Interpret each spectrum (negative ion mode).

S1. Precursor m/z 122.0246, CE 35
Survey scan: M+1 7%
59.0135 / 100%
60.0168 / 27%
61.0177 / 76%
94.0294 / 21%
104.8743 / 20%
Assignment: Ion C6H4NO2-, likely [M-H]- of C6H5NO2; structure open. Observed at 18.4 min.

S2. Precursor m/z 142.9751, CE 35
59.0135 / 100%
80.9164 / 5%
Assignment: Best ion formula, uncertain: C2H4ClO5-. This ion alone may not settle the call. Estimated probability 0.66. The spectrum may be mixed. Observed at 18.4 min.

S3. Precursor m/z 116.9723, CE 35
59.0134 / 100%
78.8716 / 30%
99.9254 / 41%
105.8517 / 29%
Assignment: Likely inorganic or metal-containing ion. Estimated probability 0.65. Observed at 18.4 min.

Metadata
Species: Vibrio cholerae
Instrument: Thermo Fusion Orbitrap
Study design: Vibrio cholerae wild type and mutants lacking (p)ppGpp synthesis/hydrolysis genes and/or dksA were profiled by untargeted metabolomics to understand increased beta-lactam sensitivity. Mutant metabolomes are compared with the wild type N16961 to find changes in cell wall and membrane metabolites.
Method: hilic neg
Material: bacterial cells
Strain: N16961 background
Run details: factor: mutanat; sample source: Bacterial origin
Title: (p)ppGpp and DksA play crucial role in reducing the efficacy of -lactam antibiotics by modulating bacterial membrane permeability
